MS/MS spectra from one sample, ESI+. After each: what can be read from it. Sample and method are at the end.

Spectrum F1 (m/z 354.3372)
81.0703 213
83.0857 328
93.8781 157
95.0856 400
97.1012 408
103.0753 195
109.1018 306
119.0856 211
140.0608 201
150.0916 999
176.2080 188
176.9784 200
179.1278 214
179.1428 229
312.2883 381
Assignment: Tentative composition C22H44NO2+. (p = 0.79). Retention 5.7 min.
Assigned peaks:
- m/z 81.0703 C6H9+
- m/z 83.0857 C6H11+
- m/z 95.0856 C7H11+
- m/z 97.1012 C7H13+
- m/z 103.0753 C5H11O2+
- m/z 109.1018 C8H13+
- m/z 119.0856 C9H11+
- m/z 179.1428 C12H19O+
- m/z 312.2883 C19H38NO2+

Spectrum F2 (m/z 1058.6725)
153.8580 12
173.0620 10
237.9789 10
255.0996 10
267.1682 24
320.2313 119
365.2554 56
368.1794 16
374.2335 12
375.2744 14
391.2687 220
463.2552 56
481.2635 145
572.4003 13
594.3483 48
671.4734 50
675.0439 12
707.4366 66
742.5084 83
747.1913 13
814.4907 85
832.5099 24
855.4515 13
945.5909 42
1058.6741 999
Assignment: Ion C53H93N7NaO13+, likely [M+Na]+ of C53H93N7O13; structure open. Class: Peptidomimetics. (p = 0.97). Retention 5.7 min.
Assigned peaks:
- m/z 267.1682 C12H24N2NaO3+
- m/z 320.2313 C16H31N3NaO2+
- m/z 1058.6741 C53H93N7NaO13+ (precursor)
Candidates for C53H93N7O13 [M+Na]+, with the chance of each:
- 0.30 Surfactin C, CC(C)CCCCCCCCCC1CC(O)=NC(CCC(=O)O)C(O)=NC(CC(C)C)C(O)=NC(CC(C)C)C(O)=NC(C(C)C)C(O)=NC(CC(=O)O)C(O)=NC(CC(C)C)C(O)=NC(CC(C)C)C(=O)O1
- 0.10 CC(C)CCCCCCCCCCC1OC(=O)C(CC(C)C)NC(=O)C(CC(C)C)NC(=O)C(CC(=O)O)NC(=O)C(C(C)C)NC(=O)C(CC(C)C)NC(=O)C(CC(C)C)NC(=O)C(CCC(=O)O)NC1=O
- 0.10 CCCCCCCCCCCCC1CC(=O)NC(CCC(=O)O)C(=O)NC(CC(C)C)C(=O)NC(CC(C)C)C(=O)NC(C(C)C)C(=O)NC(CC(=O)O)C(=O)NC(CC(C)C)C(=O)NC(CC(C)C)C(=O)O1
- 0.06 CCC(C)CCCCCCCCC1CC(O)=NC(CCC(=O)O)C(O)=NC(CC(C)C)C(O)=NC(CC(C)C)C(O)=NC(C(C)C)C(O)=NC(CC(=O)O)C(O)=NC(CC(C)C)C(O)=NC(CC(C)C)C(=O)O1
- 0.06 CCC(C)CCCCCCCCC1CC(=O)NC(CCC(=O)O)C(=O)NC(CC(C)C)C(=O)NC(CC(C)C)C(=O)NC(C(C)C)C(=O)NC(CC(=O)O)C(=O)NC(CC(C)C)C(=O)NC(C(C)CC)C(=O)O1
- 0.38 not listed

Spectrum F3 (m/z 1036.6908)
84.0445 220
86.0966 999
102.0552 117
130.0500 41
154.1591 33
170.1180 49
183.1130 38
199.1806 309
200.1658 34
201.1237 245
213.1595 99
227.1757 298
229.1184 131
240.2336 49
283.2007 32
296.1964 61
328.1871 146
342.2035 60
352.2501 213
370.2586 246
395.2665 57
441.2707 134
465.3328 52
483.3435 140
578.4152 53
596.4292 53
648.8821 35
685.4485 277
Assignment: Ion C53H94N7O13+, likely [M+H]+ of C53H93N7O13; structure open. (p = 0.99). Retention 5.8 min.
Assigned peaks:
- m/z 84.0445 C4H6NO+
- m/z 86.0966 C5H12N+
- m/z 102.0552 C4H8NO2+
- m/z 130.0500 C5H8NO3+
- m/z 170.1180 C9H16NO2+
- m/z 199.1806 C11H23N2O+
- m/z 201.1237 C9H17N2O3+
- m/z 213.1595 C11H21N2O2+
- m/z 227.1757 C12H23N2O2+
- m/z 229.1184 C10H17N2O4+
- m/z 240.2336 C15H30NO+
- m/z 296.1964 C15H26N3O3+
- m/z 395.2665 C20H35N4O4+
Candidates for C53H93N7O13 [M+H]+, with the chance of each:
- 0.30 Surfactin C, CC(C)CCCCCCCCCC1CC(O)=NC(CCC(=O)O)C(O)=NC(CC(C)C)C(O)=NC(CC(C)C)C(O)=NC(C(C)C)C(O)=NC(CC(=O)O)C(O)=NC(CC(C)C)C(O)=NC(CC(C)C)C(=O)O1
- 0.15 CCCCCCCCCCCCC1CC(=O)NC(CCC(=O)O)C(=O)NC(CC(C)C)C(=O)NC(CC(C)C)C(=O)NC(C(C)C)C(=O)NC(CC(=O)O)C(=O)NC(CC(C)C)C(=O)NC(CC(C)C)C(=O)O1
- 0.07 CC(C)CCCCCCCCCCC1OC(=O)C(CC(C)C)NC(=O)C(CC(C)C)NC(=O)C(CC(=O)O)NC(=O)C(C(C)C)NC(=O)C(CC(C)C)NC(=O)C(CC(C)C)NC(=O)C(CCC(=O)O)NC1=O
- 0.06 CCC(C)CCCCCCCCC1CC(O)=NC(CCC(=O)O)C(O)=NC(CC(C)C)C(O)=NC(CC(C)C)C(O)=NC(C(C)C)C(O)=NC(CC(=O)O)C(O)=NC(CC(C)C)C(O)=NC(CC(C)C)C(=O)O1
- 0.05 CCC(C)CCCCCCCCC1CC(=O)NC(CCC(=O)O)C(=O)NC(CC(C)C)C(=O)NC(CC(C)C)C(=O)NC(C(C)C)C(=O)NC(CC(=O)O)C(=O)NC(CC(C)C)C(=O)NC(C(C)CC)C(=O)O1
- 0.37 not listed

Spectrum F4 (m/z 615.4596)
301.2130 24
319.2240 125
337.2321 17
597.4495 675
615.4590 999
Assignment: Ion C36H64NaO6+, likely [M+Na]+ of C36H64O6; structure open. (p = 0.78). Retention 5.8 min.
Assigned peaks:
- m/z 319.2240 C18H32NaO3+
- m/z 597.4495 C36H62NaO5+
- m/z 615.4590 C36H64NaO6+ (precursor)

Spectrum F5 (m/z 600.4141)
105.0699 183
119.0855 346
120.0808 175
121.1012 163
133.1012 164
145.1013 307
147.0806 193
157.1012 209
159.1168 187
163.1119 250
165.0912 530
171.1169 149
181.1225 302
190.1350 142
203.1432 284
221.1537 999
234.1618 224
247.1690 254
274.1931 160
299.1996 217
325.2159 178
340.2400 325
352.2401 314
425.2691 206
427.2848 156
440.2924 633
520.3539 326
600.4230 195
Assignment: Low-mass fragments fit 171.1169 C13H15+, 163.1119 C11H15O+, 159.1168 C12H15+, 157.1012 C12H13+, 145.1013 C11H13+, 133.1012 C10H13+, 121.1012 C9H13+, 120.0808 C8H10N+, 119.0855 C9H11+, 105.0699 C8H9+. No formula scored well. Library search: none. Retention 5.8 min.

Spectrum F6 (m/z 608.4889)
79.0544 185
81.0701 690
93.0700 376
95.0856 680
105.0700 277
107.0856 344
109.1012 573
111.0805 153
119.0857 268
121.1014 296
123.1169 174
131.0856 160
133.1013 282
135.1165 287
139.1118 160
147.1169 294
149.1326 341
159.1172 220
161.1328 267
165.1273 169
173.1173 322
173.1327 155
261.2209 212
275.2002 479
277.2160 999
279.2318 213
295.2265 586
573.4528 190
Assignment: Tentative composition C36H66NO6+. Retention 5.8 min.
Assigned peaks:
- m/z 79.0544 C6H7+
- m/z 81.0701 C6H9+
- m/z 93.0700 C7H9+
- m/z 95.0856 C7H11+
- m/z 105.0700 C8H9+
- m/z 107.0856 C8H11+
- m/z 109.1012 C8H13+
- m/z 111.0805 C7H11O+
- m/z 119.0857 C9H11+
- m/z 121.1014 C9H13+
- m/z 123.1169 C9H15+
- m/z 131.0856 C10H11+
- m/z 133.1013 C10H13+
- m/z 135.1165 C10H15+
- m/z 139.1118 C9H15O+
- m/z 147.1169 C11H15+
- m/z 149.1326 C11H17+
- m/z 159.1172 C12H15+
- m/z 161.1328 C12H17+
- m/z 165.1273 C11H17O+
- m/z 173.1173 C9H17O3+
- m/z 173.1327 C13H17+
- m/z 261.2209 C18H29O+
- m/z 275.2002 C18H27O2+
- m/z 277.2160 C18H29O2+
- m/z 279.2318 C18H31O2+
- m/z 295.2265 C18H31O3+
- m/z 573.4528 C36H61O5+

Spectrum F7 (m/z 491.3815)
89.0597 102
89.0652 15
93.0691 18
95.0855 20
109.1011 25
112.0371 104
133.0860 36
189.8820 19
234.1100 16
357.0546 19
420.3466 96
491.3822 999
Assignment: Tentative composition C27H52N2NaO4+. (p = 0.51). Retention 5.8 min.
Assigned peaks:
- m/z 93.0691 C7H9+
- m/z 95.0855 C7H11+
- m/z 109.1011 C8H13+
- m/z 112.0371 C3H7NNaO2+
- m/z 234.1100 C11H17NNaO3+
- m/z 491.3822 C27H52N2NaO4+ (precursor)
Candidates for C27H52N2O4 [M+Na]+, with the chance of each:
- 0.14 CCCCCCCCCCCCCCCCC(CC(=O)O)C(=O)NC(C(=O)NC)C(C)(C)C
- 0.86 not listed

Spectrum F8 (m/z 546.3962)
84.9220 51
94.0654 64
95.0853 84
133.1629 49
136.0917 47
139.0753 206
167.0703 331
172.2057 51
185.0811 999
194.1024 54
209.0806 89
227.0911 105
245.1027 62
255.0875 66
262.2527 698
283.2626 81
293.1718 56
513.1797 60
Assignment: Tentative composition C27H57NNaO8+. Another ion of the same compound would help confirm this. (p = 0.66). Retention 5.8 min.
Assigned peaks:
- m/z 94.0654 C6H8N+
- m/z 95.0853 C7H11+
- m/z 139.0753 C8H11O2+
- m/z 167.0703 C9H11O3+
- m/z 172.2057 C11H26N+
- m/z 185.0811 C9H13O4+
- m/z 194.1024 C7H16NO5+
- m/z 209.0806 C11H13O4+
- m/z 227.0911 C11H15O5+
- m/z 245.1027 C11H17O6+
- m/z 262.2527 C18H32N+
- m/z 283.2626 C18H35O2+

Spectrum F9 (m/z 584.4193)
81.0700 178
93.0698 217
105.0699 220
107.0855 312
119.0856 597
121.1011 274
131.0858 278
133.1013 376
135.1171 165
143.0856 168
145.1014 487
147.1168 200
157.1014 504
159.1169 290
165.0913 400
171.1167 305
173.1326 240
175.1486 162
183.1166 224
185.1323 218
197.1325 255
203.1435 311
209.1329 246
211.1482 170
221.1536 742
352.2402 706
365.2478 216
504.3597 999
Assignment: Low-mass fragments fit 173.1326 C13H17+, 171.1167 C13H15+, 159.1169 C12H15+, 157.1014 C12H13+, 147.1168 C11H15+, 145.1014 C11H13+, 143.0856 C11H11+, 135.1171 C10H15+, 133.1013 C10H13+, 131.0858 C10H11+, 121.1011 C9H13+, 119.0856 C9H11+, 107.0855 C8H11+, 105.0699 C8H9+, 93.0698 C7H9+, 81.0700 C6H9+. No formula scored well. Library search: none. Retention 5.9 min.

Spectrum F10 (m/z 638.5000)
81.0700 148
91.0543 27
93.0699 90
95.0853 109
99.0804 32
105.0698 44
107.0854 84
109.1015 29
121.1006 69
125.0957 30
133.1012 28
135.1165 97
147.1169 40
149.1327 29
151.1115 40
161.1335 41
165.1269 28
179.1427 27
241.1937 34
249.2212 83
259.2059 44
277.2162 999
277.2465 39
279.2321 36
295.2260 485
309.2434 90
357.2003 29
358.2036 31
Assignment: Candidate ion formulas, none certain: C37H68NO7+ 0.81. Assuming C37H68NO7+: fragments: 309.2434 C19H33O3+, 295.2260 C18H31O3+, 277.2162 C18H29O2+, 259.2059 C18H27O+, 249.2212 C17H29O+, 161.1335 C12H17+, 151.1115 C10H15O+, 147.1169 C11H15+, 135.1165 C10H15+, 121.1006 C9H13+, 107.0854 C8H11+, 105.0698 C8H9+, 95.0853 C7H11+, 93.0699 C7H9+, 81.0700 C6H9+. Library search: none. Retention 5.9 min.

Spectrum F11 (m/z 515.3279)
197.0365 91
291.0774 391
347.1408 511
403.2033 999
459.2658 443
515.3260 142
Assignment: Ion C31H48O4P+, likely [M+H]+ of C31H47O4P; structure open. (p = 0.84). Retention 5.9 min.
Assigned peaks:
- m/z 197.0365 C9H10O3P+
- m/z 291.0774 C15H16O4P+
- m/z 347.1408 C19H24O4P+
- m/z 403.2033 C23H32O4P+
- m/z 459.2658 C27H40O4P+
- m/z 515.3260 C31H48O4P+ (precursor)

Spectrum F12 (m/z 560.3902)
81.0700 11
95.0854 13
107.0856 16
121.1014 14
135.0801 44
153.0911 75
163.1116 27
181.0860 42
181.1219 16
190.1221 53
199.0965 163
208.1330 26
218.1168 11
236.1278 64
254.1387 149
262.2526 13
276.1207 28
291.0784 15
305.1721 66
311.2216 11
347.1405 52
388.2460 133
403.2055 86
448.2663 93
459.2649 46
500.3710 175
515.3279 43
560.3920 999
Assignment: Mass differences fit C2H4O2 to 500.3710. Low-mass fragments fit 121.1014 C9H13+, 107.0856 C8H11+, 95.0854 C7H11+, 81.0700 C6H9+. Candidate ion formulas, none certain: C28H54N3O8+ 0.10. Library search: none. Retention 5.9 min.

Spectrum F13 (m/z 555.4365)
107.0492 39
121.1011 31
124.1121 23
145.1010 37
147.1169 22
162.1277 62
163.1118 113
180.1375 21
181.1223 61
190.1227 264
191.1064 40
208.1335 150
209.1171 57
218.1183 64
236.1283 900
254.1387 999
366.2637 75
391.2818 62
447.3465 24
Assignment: Tentative composition C31H59N2O6+. (p = 0.57). Retention 5.9 min.
Assigned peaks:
- m/z 162.1277 C11H16N+
- m/z 163.1118 C11H15O+
- m/z 181.1223 C11H17O2+
- m/z 190.1227 C12H16NO+
- m/z 208.1335 C12H18NO2+
- m/z 209.1171 C12H17O3+
- m/z 218.1183 C13H16NO2+
- m/z 236.1283 C13H18NO3+
- m/z 254.1387 C13H20NO4+
- m/z 366.2637 C21H36NO4+
- m/z 391.2818 C19H39N2O6+

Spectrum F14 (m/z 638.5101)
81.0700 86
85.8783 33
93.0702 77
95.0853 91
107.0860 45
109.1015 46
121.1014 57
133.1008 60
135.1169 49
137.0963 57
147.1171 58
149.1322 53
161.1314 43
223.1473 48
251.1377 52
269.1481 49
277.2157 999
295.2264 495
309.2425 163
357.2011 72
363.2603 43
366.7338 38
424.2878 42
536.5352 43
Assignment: Low-mass fragments fit 149.1322 C11H17+, 147.1171 C11H15+, 137.0963 C9H13O+, 133.1008 C10H13+, 121.1014 C9H13+, 95.0853 C7H11+, 93.0702 C7H9+, 81.0700 C6H9+. Candidate ion formulas, none certain: C36H68N3O6+ 0.13. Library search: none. Retention 5.9 min.

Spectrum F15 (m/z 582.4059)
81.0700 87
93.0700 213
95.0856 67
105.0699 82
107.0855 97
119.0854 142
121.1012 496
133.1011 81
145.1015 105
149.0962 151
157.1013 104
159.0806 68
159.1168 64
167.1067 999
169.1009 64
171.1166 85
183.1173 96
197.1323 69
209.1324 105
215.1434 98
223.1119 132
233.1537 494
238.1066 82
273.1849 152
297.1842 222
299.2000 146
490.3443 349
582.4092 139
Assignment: Low-mass fragments fit 171.1166 C13H15+, 169.1009 C13H13+, 159.1168 C12H15+, 157.1013 C12H13+, 149.0962 C10H13O+, 145.1015 C11H13+, 133.1011 C10H13+, 121.1012 C9H13+, 119.0854 C9H11+, 107.0855 C8H11+, 105.0699 C8H9+, 95.0856 C7H11+, 93.0700 C7H9+, 81.0700 C6H9+. No formula scored well. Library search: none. Retention 5.9 min.

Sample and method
Species: Zea mays, Bacillus subtilis
MS platform: Q-Exactive
Preparation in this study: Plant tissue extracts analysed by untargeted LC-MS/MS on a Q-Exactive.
Sample: time: time point T4; material: seed
Project: Corn Time Laps II
